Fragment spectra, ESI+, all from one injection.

Spectrum(SpectrumId="F1", Pepmass=646.5399, PrecursorCharge="1+", mz_values=[311.258, 121.101, 81.070, 217.195, 95.086, 83.086, 69.071, 133.101, 67.055, 283.242, 135.117, 119.086, 57.071, 131.086, 109.101, 171.117, 97.102, 301.252, 91.055, 107.086, 93.070, 147.117, 123.117, 105.070, 57.034, 71.086, 145.101, 185.132], intensity_values=[100, 22, 21, 21, 20, 19, 15, 15, 15, 14, 14, 13, 12, 12, 11, 10, 10, 10, 9, 9, 9, 8, 8, 8, 8, 7, 7, 7], ann=["", "", "C6H9+", "C16H25+", "C7H11+", "C6H11+", "C5H9+", "C10H13+", "C5H7+", "", "C10H15+", "C9H11+", "C4H9+", "C10H11+", "C8H13+", "C13H15+", "C7H13+", "C21H33O+", "C7H7+", "C8H11+", "C7H9+", "C11H15+", "C9H15+", "C8H9+", "C3H5O+", "C5H11+", "C11H13+", "C14H17+"])
Annotation: Ion formula probably C40H72NO5+. Estimated probability 0.82. Eluted at 1475 s.

Spectrum(SpectrumId="F2", Pepmass=778.5737, PrecursorCharge="1+", mz_values=[363.289, 95.086, 81.070, 67.055, 109.102, 93.070, 121.101, 416.292, 107.086, 69.071, 389.305, 83.086, 318.315, 135.117, 79.055, 119.086, 57.071, 71.086, 105.070, 91.055, 123.117, 133.101, 254.824, 57.034, 97.065, 55.055, 184.073, 97.102], intensity_values=[100, 51, 51, 35, 28, 26, 24, 22, 21, 19, 18, 17, 16, 16, 15, 13, 13, 12, 11, 11, 11, 11, 11, 10, 9, 9, 8, 8], ann=["", "C7H11+", "C6H9+", "C5H7+", "C8H13+", "C7H9+", "", "C22H43NO4P+", "C8H11+", "C5H9+", "", "C6H11+", "C22H40N+", "C10H15+", "C6H7+", "C9H11+", "C4H9+", "C5H11+", "C8H9+", "C7H7+", "C9H15+", "C10H13+", "", "C3H5O+", "C6H9O+", "C4H7+", "C5H15NO4P+", "C7H13+"])
Annotation: Ion formula probably C45H81NO7P+. Estimated probability 0.72. Eluted at 1475 s.

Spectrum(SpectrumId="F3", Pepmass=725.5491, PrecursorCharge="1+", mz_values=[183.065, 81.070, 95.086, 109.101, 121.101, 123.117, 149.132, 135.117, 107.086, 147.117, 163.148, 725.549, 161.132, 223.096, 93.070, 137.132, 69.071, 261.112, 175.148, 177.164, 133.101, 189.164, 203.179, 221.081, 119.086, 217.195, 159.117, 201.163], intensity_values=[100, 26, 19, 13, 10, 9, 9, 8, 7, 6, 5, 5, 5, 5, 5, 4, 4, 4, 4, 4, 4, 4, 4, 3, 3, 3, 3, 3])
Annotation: Candidate ion formulas, none certain: C49H73O4+, score 0.69. If right, neutral C49H72O4, [M+H]+. Assuming C49H73O4+: peaks explained: 261.112 C15H17O4+, 223.096 C12H15O4+, 183.065 C9H11O4+, 177.164 C13H21+, 175.148 C13H19+, 163.148 C12H19+, 161.132 C12H17+, 149.132 C11H17+, 147.117 C11H15+, 137.132 C10H17+, 135.117 C10H15+, 133.101 C10H13+, 123.117 C9H15+, 109.101 C8H13+, 107.086 C8H11+, 95.086 C7H11+, 93.070 C7H9+, 81.070 C6H9+, 69.071 C5H9+. Eluted at 1488 s.

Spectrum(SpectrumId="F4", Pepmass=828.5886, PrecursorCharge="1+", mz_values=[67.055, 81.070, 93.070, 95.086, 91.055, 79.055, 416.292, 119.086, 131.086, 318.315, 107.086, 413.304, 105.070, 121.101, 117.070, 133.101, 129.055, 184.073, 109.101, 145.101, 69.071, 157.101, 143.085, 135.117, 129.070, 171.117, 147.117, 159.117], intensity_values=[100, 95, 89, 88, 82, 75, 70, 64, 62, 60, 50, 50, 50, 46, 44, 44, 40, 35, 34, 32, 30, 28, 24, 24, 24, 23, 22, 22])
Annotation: Small ions: 159.117 C12H15+, 157.101 C12H13+, 147.117 C11H15+, 145.101 C11H13+, 143.085 C11H11+, 135.117 C10H15+, 133.101 C10H13+, 131.086 C10H11+, 129.070 C10H9+, 129.055 C6H9O3+, 119.086 C9H11+, 117.070 C9H9+, 109.101 C8H13+, 107.086 C8H11+, 105.070 C8H9+, 95.086 C7H11+, 93.070 C7H9+, 91.055 C7H7+, 81.070 C6H9+, 79.055 C6H7+, 69.071 C5H9+. Possible markers: 91.055 (benzyl or tropylium). Eluted at 1488 s.

Spectrum(SpectrumId="F5", Pepmass=533.4924, PrecursorCharge="1+", mz_values=[69.071, 83.086, 97.102, 57.071, 55.055, 111.117, 71.086, 85.102, 81.070, 95.086, 57.034, 67.055, 109.101, 263.164, 121.101, 125.133, 135.117, 123.117, 107.086, 149.132, 93.070], intensity_values=[100, 83, 77, 39, 35, 27, 24, 16, 16, 15, 13, 9, 8, 5, 5, 5, 5, 4, 3, 3, 3], ann=["C5H9+", "C6H11+", "C7H13+", "C4H9+", "C4H7+", "C8H15+", "C5H11+", "C6H13+", "C6H9+", "C7H11+", "C3H5O+", "C5H7+", "C8H13+", "", "", "C9H17+", "C10H15+", "C9H15+", "", "", ""])
Annotation: Ion formula probably C35H65O3+. Another ion of the same compound would help confirm this. Estimated probability 0.65. Eluted at 1491 s.

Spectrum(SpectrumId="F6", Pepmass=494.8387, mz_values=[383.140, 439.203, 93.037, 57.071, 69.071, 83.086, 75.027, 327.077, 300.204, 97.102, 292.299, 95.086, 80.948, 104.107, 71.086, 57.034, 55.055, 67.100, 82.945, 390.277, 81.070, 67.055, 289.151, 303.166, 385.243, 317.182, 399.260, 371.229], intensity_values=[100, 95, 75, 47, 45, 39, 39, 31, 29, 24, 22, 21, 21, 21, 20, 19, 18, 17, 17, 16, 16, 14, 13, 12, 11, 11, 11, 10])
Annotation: Small ions: 104.107 C5H14NO+, 97.102 C7H13+, 95.086 C7H11+, 83.086 C6H11+, 81.070 C6H9+, 71.086 C5H11+, 69.071 C5H9+, 67.055 C5H7+. Possible markers: 104.107 (choline). Eluted at 1492 s.

Spectrum(SpectrumId="F7", Pepmass=338.3413, mz_values=[83.086, 97.102, 69.071, 57.071, 338.341, 95.086, 111.117, 303.304, 135.117, 71.086, 81.070, 114.092, 109.102, 121.101, 149.133, 100.076, 321.315, 123.117, 85.102, 128.107, 125.096, 111.081, 97.065, 142.123, 125.133, 139.112, 107.086, 163.148], intensity_values=[100, 92, 74, 71, 70, 66, 61, 60, 56, 56, 55, 52, 46, 42, 40, 36, 32, 29, 28, 28, 26, 26, 24, 22, 21, 20, 20, 18], ann=["C6H11+", "C7H13+", "C5H9+", "C4H9+", "C22H44NO+ (precursor)", "C7H11+", "C8H15+", "", "C10H15+", "C5H11+", "C6H9+", "C6H12NO+", "C8H13+", "", "C11H17+", "C5H10NO+", "", "C9H15+", "C6H13+", "C7H14NO+", "C8H13O+", "C7H11O+", "C6H9O+", "C8H16NO+", "C9H17+", "C9H15O+", "C8H11+", "C12H19+"])
Annotation: Likely formula C22H43NO ([M+H]+, ion C22H44NO+). Estimated probability 0.95. Eluted at 1492 s.

Spectrum(SpectrumId="F8", Pepmass=700.5715, PrecursorCharge="1+", mz_values=[537.487, 185.081, 95.086, 427.305, 441.321, 111.044, 313.273, 71.086, 57.071, 129.055, 81.070, 85.102, 109.102, 299.258, 83.086, 123.117, 225.221, 101.060, 225.043, 239.237, 239.095, 97.102, 167.055, 69.071, 147.065, 137.132, 557.547, 67.055], intensity_values=[100, 73, 33, 31, 31, 30, 28, 26, 23, 22, 22, 21, 21, 20, 16, 15, 15, 15, 14, 12, 12, 12, 11, 10, 9, 8, 8, 7], ann=["C34H65O4+", "C9H13O4+", "C7H11+", "C24H43O6+", "", "C6H7O2+", "", "C5H11+", "C4H9+", "C6H9O3+", "C6H9+", "C6H13+", "C8H13+", "C18H35O3+", "C6H11+", "C9H15+", "C15H29O+", "C5H9O2+", "", "C16H31O+", "", "C7H13+", "C5H11O6+", "C5H9+", "C6H11O4+", "C10H17+", "", "C5H7+"])
Annotation: Ion formula probably C40H78NO8+. Eluted at 1495 s.

Spectrum(SpectrumId="F9", Pepmass=655.5441, PrecursorCharge="1+", mz_values=[151.075, 95.086, 109.101, 81.070, 121.101, 135.117, 123.117, 149.133, 177.091, 107.086, 133.101, 163.148, 105.070, 119.086, 137.132, 69.071, 147.117, 123.081, 191.106, 161.132, 83.086, 145.101, 165.091, 159.117, 131.086, 177.164, 173.132, 93.070], intensity_values=[100, 67, 54, 51, 40, 35, 35, 34, 32, 30, 29, 25, 21, 21, 19, 18, 17, 17, 17, 15, 15, 15, 15, 14, 14, 12, 12, 12], ann=["C9H11O2+", "C7H11+", "C8H13+", "C6H9+", "", "C10H15+", "C9H15+", "C11H17+", "C11H13O2+", "C8H11+", "C10H13+", "C12H19+", "C8H9+", "C9H11+", "C10H17+", "C5H9+", "C11H15+", "C8H11O+", "C12H15O2+", "C12H17+", "C6H11+", "C11H13+", "C10H13O2+", "C12H15+", "C10H11+", "C13H21+", "C13H17+", "C7H9+"])
Annotation: Ion formula probably C46H71O2+. Estimated probability 0.56. Eluted at 1498 s.

Spectrum(SpectrumId="F10", Pepmass=792.5886, PrecursorCharge="1+", mz_values=[375.289, 95.086, 81.070, 418.307, 119.086, 67.055, 320.331, 93.070, 91.055, 121.101, 133.101, 217.195, 107.086, 79.055, 105.070, 109.101, 129.055, 83.086, 69.071, 131.086, 97.065, 135.117, 117.070, 57.071, 147.117, 403.320, 157.101, 145.101], intensity_values=[100, 90, 90, 88, 75, 73, 73, 65, 62, 58, 56, 52, 52, 52, 47, 46, 41, 37, 35, 33, 30, 30, 28, 25, 25, 22, 20, 20], ann=["", "C7H11+", "C6H9+", "C26H42O4+•", "C9H11+", "C5H7+", "", "C7H9+", "C7H7+", "", "C10H13+", "C16H25+", "C8H11+", "C6H7+", "C8H9+", "C8H13+", "C6H9O3+", "C6H11+", "C5H9+", "C10H11+", "C6H9O+", "C10H15+", "C9H9+", "C4H9+", "C11H15+", "", "C12H13+", "C11H13+"])
Annotation: Ion formula probably C46H83NO7P+. Estimated probability 0.79. Eluted at 1505 s.

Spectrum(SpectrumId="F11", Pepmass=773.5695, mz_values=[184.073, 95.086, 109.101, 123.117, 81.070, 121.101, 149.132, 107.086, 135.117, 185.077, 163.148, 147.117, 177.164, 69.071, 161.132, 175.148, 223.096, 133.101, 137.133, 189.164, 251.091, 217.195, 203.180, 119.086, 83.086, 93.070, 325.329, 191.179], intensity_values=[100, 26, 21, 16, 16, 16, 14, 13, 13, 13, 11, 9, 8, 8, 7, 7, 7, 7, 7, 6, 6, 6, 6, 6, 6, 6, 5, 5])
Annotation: Small ions: 163.148 C12H19+, 161.132 C12H17+, 149.132 C11H17+, 147.117 C11H15+, 137.133 C10H17+, 135.117 C10H15+, 133.101 C10H13+, 123.117 C9H15+, 119.086 C9H11+, 109.101 C8H13+, 107.086 C8H11+, 95.086 C7H11+, 93.070 C7H9+, 83.086 C6H11+, 81.070 C6H9+, 69.071 C5H9+. Eluted at 1505 s.

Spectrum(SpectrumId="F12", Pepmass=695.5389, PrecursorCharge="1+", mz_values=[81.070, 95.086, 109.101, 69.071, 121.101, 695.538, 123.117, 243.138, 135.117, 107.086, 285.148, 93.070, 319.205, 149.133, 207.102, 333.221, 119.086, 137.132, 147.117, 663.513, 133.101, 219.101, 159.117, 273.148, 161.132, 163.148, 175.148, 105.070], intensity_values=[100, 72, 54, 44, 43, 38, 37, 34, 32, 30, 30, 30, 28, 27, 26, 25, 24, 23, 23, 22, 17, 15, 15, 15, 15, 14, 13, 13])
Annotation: Small ions: 163.148 C12H19+, 161.132 C12H17+, 159.117 C12H15+, 149.133 C11H17+, 147.117 C11H15+, 137.132 C10H17+, 135.117 C10H15+, 133.101 C10H13+, 123.117 C9H15+, 119.086 C9H11+, 109.101 C8H13+, 107.086 C8H11+, 105.070 C8H9+, 95.086 C7H11+, 93.070 C7H9+, 81.070 C6H9+. Candidate ion formulas, none certain: C40H75N2O5S+, score 0.08. Eluted at 1505 s.

Spectrum(SpectrumId="F13", Pepmass=383.3304, PrecursorCharge="1+", mz_values=[365.320, 383.331, 211.148, 213.164, 199.148, 239.179, 225.164, 253.195, 159.117, 185.133, 197.132, 81.070, 157.101, 83.086, 95.085, 323.273, 97.101, 173.132, 109.102, 171.117, 71.086, 145.101, 285.258, 69.070, 229.159, 57.070, 183.117, 133.101], intensity_values=[100, 50, 40, 31, 31, 28, 28, 25, 22, 21, 19, 17, 17, 15, 14, 14, 12, 11, 11, 10, 10, 10, 10, 10, 9, 9, 8, 8], ann=["", "C27H43O+ (precursor)", "C16H19+", "C16H21+", "C15H19+", "C18H23+", "C17H21+", "C19H25+", "C12H15+", "C14H17+", "C15H17+", "C6H9+", "C12H13+", "C6H11+", "C7H11+", "", "C7H13+", "C13H17+", "C8H13+", "C13H15+", "C5H11+", "C11H13+", "C21H33+ (loss of C6H10O)", "C5H9+", "C16H21O+", "C4H9+", "C14H15+", "C10H13+"])
Annotation: Ion formula C27H43O+; adduct and structure open. Class: Steroids and steroid derivatives. Estimated probability 1.00. Eluted at 1511 s.

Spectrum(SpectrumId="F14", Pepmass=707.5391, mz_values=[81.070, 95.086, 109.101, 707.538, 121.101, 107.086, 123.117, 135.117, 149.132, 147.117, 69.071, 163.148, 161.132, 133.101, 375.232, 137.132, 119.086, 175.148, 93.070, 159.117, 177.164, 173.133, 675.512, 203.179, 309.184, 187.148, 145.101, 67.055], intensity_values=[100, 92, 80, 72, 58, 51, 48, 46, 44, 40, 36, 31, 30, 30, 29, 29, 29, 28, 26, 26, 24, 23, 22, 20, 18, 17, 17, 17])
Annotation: Candidate ion formulas, none certain: C49H71O3+, score 0.66; C42H76O6P+, score 0.08. If right, neutral C49H70O3, [M+H]+. Assuming C49H71O3+: main product ions: 203.179 C15H23+, 187.148 C14H19+, 177.164 C13H21+, 175.148 C13H19+, 173.133 C13H17+, 163.148 C12H19+, 161.132 C12H17+, 159.117 C12H15+, 149.132 C11H17+, 147.117 C11H15+, 145.101 C11H13+, 137.132 C10H17+, 135.117 C10H15+, 133.101 C10H13+, 123.117 C9H15+, 119.086 C9H11+, 109.101 C8H13+, 107.086 C8H11+, 95.086 C7H11+, 93.070 C7H9+, 81.070 C6H9+, 69.071 C5H9+, 67.055 C5H7+. Eluted at 1511 s.

Spectrum(SpectrumId="F15", Pepmass=553.3885, PrecursorCharge="1+", mz_values=[95.086, 109.102, 81.070, 183.065, 123.117, 221.081, 121.101, 135.117, 203.070, 107.086, 149.133, 163.148, 133.101, 197.081, 69.071, 137.133, 83.086, 191.179, 93.070, 235.097, 57.071, 97.102, 147.117, 119.086, 247.097, 67.055, 161.133, 177.055], intensity_values=[100, 98, 81, 80, 73, 52, 50, 43, 43, 40, 39, 31, 25, 24, 23, 22, 20, 20, 19, 17, 14, 14, 14, 14, 14, 13, 13, 11], ann=["C7H11+", "C8H13+", "C6H9+", "C9H11O4+", "C9H15+", "C12H13O4+", "", "C10H15+", "C12H11O3+", "C8H11+", "C11H17+", "C12H19+", "C10H13+", "C10H13O4+", "C5H9+", "C10H17+", "C6H11+", "C14H23+", "C7H9+", "C13H15O4+", "C4H9+", "C7H13+", "C11H15+", "C9H11+", "C14H15O4+", "C5H7+", "C12H17+", "C10H9O3+"])
Annotation: Ion formula probably C35H53O5+. Estimated probability 0.78. Eluted at 1511 s.

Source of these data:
Organism listed for the study: Bathymodiolus antarcticus|1684310
Acquired on: Q Exactive
Preparation in this study: Gill filament tissue extracts analysed by UPLC-MS/MS on a Q Exactive.
Sample metadata: material: gill filament
Study: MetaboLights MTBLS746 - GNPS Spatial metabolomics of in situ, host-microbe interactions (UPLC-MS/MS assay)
